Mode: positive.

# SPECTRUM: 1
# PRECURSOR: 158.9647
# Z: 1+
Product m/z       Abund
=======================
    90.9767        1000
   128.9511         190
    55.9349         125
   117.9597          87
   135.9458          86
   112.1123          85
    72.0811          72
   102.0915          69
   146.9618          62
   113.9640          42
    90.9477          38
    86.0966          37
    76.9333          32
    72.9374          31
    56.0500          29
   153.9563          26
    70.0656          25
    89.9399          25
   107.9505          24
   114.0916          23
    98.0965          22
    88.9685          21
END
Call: Reads as inorganic or metal-containing ion. Estimated probability 0.80. It comes off at 6.3 min.

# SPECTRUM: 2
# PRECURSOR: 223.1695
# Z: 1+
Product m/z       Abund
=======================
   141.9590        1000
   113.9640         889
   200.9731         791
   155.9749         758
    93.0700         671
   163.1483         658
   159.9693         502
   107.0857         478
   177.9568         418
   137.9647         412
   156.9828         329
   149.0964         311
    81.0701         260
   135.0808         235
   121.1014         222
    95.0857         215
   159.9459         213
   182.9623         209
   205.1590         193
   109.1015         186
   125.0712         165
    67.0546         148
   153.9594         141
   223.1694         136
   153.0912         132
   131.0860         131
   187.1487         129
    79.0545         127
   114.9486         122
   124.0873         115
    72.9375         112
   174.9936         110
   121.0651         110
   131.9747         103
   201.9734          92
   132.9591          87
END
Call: Precursor loses H2O to 205.1590, 2 H2O to 187.1487, C2H4O2 to 163.1483. Peaks explained: 163.1483 C12H19+, 149.0964 C10H13O+, 135.0808 C9H11O+, 107.0857 C8H11+, 93.0700 C7H9+, 81.0701 C6H9+. Ion formula probably C14H23O2+. Much of the strong signal is not assigned to this ion. It comes off at 6.3 min.

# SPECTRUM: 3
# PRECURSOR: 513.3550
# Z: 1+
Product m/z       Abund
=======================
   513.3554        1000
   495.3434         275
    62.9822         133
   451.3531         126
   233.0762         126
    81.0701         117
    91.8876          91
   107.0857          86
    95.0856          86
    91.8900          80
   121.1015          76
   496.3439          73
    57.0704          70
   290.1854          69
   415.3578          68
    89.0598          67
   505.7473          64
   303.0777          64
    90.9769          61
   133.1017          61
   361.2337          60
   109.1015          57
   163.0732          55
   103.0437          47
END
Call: Assigned ions: 107.0857 C8H11+, 81.0701 C6H9+. Ion formula probably C30H50NaO5+. It comes off at 6.3 min.

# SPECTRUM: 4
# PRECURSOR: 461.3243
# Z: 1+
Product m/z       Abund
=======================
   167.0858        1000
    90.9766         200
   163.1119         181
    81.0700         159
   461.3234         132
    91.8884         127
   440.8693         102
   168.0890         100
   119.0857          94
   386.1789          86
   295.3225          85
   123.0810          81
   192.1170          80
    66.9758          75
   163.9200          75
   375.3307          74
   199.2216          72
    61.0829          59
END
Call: Ion formula probably C26H46NaO5+. This ion alone may not settle the call. Estimated probability 0.58. It comes off at 6.4 min.

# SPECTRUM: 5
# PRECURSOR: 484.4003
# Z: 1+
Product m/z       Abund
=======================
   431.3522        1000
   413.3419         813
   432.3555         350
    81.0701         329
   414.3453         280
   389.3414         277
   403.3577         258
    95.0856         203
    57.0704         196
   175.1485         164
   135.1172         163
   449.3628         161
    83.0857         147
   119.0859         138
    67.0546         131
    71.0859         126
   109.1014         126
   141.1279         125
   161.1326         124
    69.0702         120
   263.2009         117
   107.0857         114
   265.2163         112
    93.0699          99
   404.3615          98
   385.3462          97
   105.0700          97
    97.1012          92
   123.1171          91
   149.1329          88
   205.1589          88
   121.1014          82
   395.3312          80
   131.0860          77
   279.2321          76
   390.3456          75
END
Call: Precursor loses H2O + NH3 to 449.3628. Main product ions: 431.3522 C28H47O3+, 413.3419 C28H45O2+, 389.3414 C26H45O2+, 81.0701 C6H9+. Ion C28H54NO5+, likely [M+NH4]+ of C28H50O5; structure open. Estimated probability 0.83. It comes off at 6.4 min.

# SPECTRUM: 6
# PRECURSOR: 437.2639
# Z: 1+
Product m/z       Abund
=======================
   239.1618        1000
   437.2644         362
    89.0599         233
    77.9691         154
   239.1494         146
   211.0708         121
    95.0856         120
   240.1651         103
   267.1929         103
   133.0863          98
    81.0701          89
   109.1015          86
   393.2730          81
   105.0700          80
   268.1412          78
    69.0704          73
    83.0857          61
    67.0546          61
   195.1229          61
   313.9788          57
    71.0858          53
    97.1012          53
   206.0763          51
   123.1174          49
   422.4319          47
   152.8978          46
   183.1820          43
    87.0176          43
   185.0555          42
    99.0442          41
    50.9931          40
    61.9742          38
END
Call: Small ions: 133.0863 C6H13O3+, 109.1015 C8H13+, 95.0856 C7H11+, 89.0599 C4H9O2+, 81.0701 C6H9+. Commonly read as 89.0599 (polyethylene glycol unit), though other structures fit. It comes off at 6.4 min.

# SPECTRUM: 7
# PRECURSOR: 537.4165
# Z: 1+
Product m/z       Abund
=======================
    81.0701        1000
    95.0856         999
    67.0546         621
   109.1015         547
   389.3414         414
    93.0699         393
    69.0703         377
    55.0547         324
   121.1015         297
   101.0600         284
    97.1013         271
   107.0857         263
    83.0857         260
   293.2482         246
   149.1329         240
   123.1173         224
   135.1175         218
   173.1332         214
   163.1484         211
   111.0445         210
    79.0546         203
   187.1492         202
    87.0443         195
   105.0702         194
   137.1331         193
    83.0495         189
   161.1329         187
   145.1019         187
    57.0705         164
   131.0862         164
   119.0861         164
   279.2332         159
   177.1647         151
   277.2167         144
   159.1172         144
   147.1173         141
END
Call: Candidate ion formulas, none certain: C32H57O6+ (score 0.72, explains 100%). If right, neutral C32H56O6, [M+H]+. Under C32H57O6+: fragment formulas: 389.3414 C26H45O2+, 109.1015 C8H13+, 95.0856 C7H11+, 93.0699 C7H9+, 81.0701 C6H9+, 67.0546 C5H7+. It comes off at 6.4 min.

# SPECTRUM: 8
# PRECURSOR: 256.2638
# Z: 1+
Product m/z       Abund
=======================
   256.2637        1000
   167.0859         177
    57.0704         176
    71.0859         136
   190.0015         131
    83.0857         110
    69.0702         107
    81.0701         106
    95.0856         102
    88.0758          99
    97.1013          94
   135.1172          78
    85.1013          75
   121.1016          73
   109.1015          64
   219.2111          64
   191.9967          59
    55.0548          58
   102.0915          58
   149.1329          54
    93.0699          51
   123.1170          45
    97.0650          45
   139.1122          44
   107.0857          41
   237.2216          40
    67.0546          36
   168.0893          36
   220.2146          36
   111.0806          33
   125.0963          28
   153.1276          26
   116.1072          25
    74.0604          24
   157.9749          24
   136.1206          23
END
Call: Main product ions: 95.0856 C7H11+, 83.0857 C6H11+, 81.0701 C6H9+, 71.0859 C5H11+, 69.0702 C5H9+, 57.0704 C4H9+. The ion is C16H34NO+. Estimated probability 1.00. It comes off at 6.5 min.

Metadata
Organism or sample type: Homo sapiens
Acquired on: Q Exactive
Study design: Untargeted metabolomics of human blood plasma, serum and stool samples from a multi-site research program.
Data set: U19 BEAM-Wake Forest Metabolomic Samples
Keywords: Serum, Plasma, Fecal
MassIVE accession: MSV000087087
